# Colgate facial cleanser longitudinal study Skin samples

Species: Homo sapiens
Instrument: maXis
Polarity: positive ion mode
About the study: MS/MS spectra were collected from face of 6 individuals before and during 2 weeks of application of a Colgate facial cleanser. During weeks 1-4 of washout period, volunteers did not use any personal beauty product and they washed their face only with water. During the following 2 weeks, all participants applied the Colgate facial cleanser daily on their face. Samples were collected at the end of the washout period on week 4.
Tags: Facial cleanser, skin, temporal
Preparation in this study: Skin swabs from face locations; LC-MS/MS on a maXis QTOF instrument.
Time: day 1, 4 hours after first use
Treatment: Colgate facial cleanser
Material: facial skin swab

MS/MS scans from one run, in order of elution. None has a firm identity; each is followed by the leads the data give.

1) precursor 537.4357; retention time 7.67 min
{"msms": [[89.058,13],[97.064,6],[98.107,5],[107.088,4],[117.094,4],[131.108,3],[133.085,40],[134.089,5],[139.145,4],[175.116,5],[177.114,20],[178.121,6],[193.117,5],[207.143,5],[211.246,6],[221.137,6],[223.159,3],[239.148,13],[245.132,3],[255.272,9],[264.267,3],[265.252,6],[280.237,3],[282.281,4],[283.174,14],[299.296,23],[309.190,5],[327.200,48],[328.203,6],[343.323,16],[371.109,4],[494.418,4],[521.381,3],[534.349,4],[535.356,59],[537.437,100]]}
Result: Main product ions: 327.200 C14H31O8+, 299.296 C19H39O2+, 283.174 C12H27O7+, 265.252 C18H33O+, 239.148 C10H23O6+, 97.064 C6H9O+. Best ion formula, uncertain: C29H61O8+.

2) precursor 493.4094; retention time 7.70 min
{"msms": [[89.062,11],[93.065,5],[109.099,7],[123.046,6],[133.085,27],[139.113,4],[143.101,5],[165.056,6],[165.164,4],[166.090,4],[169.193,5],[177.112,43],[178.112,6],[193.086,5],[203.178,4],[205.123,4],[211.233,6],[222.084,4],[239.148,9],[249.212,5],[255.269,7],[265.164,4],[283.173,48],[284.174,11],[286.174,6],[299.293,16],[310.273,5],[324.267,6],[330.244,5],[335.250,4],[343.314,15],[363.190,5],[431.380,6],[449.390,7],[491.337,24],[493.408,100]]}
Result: Main product ions: 299.293 C19H39O2+, 283.173 C12H27O7+, 265.164 C12H25O6+, 255.269 C17H35O+, 239.148 C10H23O6+, 203.178 C15H23+. Best ion formula, uncertain: C27H57O7+.
Possible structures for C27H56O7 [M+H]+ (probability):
  CCCCCCCCCCCCCCCOCCOCCOCCOCCOCCOCCO (14%)
  CC(C)CCCC(C)CCCC(C)CCOCCOCCOCCOCCOCCOCCO (3%)
  none of these (83%)

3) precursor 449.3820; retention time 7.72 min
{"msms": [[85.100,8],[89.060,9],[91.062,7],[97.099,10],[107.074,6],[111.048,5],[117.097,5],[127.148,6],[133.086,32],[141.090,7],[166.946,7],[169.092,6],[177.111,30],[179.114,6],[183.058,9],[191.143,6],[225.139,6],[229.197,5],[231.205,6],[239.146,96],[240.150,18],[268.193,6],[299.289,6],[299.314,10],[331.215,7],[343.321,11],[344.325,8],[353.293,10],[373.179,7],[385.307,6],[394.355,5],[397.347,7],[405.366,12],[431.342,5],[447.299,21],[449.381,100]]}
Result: Ion formula C25H53O6+; adduct and structure open. This scan alone may not settle the call.

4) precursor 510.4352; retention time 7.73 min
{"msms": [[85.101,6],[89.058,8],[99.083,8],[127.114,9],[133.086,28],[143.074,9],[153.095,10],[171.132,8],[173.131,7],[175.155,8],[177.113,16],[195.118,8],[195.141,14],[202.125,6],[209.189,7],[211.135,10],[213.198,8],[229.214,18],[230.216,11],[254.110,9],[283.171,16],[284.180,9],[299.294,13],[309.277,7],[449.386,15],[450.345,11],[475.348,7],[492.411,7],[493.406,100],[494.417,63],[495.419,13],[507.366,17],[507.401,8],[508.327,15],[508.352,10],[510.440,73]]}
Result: Losses from the precursor: NH3 to 493.406. Best ion formula, uncertain: C27H60NO7+. This scan alone may not settle the call.

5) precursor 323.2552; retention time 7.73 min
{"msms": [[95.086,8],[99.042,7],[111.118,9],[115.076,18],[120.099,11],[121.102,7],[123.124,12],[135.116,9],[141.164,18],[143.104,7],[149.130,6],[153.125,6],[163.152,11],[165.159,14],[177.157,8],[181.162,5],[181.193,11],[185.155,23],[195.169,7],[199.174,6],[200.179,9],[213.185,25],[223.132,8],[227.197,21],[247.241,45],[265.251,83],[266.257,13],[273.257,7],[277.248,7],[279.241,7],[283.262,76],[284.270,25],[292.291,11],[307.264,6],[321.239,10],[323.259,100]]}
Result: Best ion formula, uncertain: C20H35O3+. This scan alone may not settle the call.

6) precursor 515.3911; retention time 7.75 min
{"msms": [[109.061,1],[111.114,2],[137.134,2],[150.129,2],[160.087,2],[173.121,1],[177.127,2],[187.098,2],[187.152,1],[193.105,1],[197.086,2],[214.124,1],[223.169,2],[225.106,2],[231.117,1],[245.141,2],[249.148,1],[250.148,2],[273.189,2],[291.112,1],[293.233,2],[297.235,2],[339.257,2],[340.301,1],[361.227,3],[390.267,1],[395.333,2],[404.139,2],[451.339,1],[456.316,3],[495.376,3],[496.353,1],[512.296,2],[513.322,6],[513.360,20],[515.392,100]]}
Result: Best ion formula, uncertain: C27H56NaO7+. Another ion of the same compound would help confirm this.

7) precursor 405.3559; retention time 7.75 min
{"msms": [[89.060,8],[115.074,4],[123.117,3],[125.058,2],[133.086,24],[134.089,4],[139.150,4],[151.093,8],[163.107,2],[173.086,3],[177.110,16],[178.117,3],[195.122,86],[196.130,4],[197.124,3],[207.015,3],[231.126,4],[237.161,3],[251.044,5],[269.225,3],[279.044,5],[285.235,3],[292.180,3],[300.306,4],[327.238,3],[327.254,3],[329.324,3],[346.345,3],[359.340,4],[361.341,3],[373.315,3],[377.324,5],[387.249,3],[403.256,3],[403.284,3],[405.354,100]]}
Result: Fragment formulas: 377.324 C21H45O5+, 195.122 C8H19O5+, 115.074 C6H11O2+. C23H49O5+; most likely C23H48O5 as [M+H]+. No structure assigned.
Possible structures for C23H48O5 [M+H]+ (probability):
  2-[2-[2-(2-pentadecoxyethoxy)ethoxy]ethoxy]ethanol, CCCCCCCCCCCCCCCOCCOCCOCCOCCO (30%)
  1-[2-[2-[2-(2-pentoxyethoxy)ethoxy]ethoxy]ethoxy]decane, CCCCCCCCCCOCCOCCOCCOCCOCCCCC (6%)
  1-[2-[2-[2-(2-heptoxyethoxy)ethoxy]ethoxy]ethoxy]octane, CCCCCCCCOCCOCCOCCOCCOCCCCCCC (4%)
  2-[2-[2-(4-tridecoxybutoxy)ethoxy]ethoxy]ethanol, CCCCCCCCCCCCCOCCCCOCCOCCOCCO (3%)
  none of these (57%)

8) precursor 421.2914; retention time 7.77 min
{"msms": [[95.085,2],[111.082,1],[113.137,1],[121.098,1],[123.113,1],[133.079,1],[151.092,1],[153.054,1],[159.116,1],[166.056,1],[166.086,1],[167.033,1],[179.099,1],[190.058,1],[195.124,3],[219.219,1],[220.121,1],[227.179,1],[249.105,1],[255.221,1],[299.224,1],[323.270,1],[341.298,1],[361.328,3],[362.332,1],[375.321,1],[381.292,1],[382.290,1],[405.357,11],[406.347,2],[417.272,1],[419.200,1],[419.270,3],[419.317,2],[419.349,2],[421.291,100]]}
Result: Best ion formula, uncertain: C23H42NaO5+. Another ion of the same compound would help confirm this.

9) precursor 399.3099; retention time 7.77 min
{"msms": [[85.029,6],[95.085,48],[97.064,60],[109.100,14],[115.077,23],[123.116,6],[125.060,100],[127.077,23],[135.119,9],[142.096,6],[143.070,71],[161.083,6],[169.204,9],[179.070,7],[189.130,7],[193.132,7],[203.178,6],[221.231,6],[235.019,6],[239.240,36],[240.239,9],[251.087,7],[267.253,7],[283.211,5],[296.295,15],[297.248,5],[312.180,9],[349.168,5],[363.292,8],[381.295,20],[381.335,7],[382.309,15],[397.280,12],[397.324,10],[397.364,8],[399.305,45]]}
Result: Best ion formula, uncertain: C23H43O5+. This scan alone may not settle the call.

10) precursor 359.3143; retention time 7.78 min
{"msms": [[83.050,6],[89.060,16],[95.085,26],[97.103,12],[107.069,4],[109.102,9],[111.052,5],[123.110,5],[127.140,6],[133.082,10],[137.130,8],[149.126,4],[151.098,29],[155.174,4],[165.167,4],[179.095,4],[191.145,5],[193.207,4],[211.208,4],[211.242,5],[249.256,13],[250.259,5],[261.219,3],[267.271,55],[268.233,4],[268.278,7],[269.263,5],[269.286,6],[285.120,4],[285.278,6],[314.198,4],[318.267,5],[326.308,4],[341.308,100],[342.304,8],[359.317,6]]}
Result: Ion formula C21H43O4+; adduct and structure open. This scan alone may not settle the call.

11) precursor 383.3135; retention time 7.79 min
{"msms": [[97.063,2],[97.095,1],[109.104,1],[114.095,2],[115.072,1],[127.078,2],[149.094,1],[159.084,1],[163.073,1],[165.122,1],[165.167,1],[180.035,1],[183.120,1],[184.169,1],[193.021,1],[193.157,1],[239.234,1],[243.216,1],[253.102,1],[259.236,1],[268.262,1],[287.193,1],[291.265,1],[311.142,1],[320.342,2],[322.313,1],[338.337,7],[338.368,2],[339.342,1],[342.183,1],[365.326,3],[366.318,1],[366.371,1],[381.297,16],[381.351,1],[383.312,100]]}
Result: Best ion formula, uncertain: C23H43O4+. This scan alone may not settle the call.

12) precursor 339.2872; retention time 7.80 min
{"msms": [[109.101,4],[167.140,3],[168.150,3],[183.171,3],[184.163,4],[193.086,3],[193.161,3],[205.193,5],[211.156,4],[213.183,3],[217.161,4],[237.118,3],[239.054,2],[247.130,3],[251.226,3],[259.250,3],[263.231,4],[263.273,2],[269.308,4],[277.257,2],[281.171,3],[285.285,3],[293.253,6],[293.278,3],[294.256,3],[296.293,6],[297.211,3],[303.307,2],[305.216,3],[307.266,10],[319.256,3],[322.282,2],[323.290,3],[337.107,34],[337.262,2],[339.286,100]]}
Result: Best ion formula, uncertain: C21H39O3+. This scan alone may not settle the call.

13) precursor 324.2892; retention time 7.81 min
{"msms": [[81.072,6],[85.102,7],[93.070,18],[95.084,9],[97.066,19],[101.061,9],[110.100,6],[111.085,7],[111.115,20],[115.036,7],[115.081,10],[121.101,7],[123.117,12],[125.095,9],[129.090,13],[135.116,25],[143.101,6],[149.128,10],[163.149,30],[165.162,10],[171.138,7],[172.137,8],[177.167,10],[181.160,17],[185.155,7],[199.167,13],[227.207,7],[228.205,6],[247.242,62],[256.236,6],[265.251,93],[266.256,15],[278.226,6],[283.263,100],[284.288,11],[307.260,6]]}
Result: Fragment formulas: 283.263 C18H35O2+, 265.251 C18H33O+. Best ion formula, uncertain: C20H38NO2+.

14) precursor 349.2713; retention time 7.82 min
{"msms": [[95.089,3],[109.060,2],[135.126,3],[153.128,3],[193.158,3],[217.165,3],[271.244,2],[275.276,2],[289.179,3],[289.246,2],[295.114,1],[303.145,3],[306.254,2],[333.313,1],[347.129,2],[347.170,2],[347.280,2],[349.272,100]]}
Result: Ion formula C22H37O3+; adduct and structure open. This scan alone may not settle the call.

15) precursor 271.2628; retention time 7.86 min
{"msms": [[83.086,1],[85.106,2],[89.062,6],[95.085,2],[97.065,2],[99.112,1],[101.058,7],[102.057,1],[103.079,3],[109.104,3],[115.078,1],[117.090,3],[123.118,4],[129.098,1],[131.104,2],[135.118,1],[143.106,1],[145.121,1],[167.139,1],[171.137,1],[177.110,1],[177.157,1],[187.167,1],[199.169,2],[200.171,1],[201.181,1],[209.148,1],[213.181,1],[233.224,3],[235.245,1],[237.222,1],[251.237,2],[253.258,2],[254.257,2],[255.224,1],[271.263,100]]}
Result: Peaks explained: 199.169 C12H23O2+, 117.090 C6H13O2+, 101.058 C5H9O2+, 97.065 C6H9O+, 95.085 C7H11+, 83.086 C6H11+. Ion formula C17H35O2+; adduct and structure open.

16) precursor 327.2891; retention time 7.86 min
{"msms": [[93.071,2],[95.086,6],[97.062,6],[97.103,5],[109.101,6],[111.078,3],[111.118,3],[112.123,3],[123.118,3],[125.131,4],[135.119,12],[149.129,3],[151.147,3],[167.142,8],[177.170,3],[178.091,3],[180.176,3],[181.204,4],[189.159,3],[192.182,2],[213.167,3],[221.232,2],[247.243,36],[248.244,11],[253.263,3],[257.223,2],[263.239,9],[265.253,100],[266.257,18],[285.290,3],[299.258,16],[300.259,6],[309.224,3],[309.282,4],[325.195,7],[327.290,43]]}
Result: Losses from the precursor: C2H4 to 299.258. C20H39O3+; most likely C20H38O3 as [M+H]+. No structure assigned. This scan alone may not settle the call.
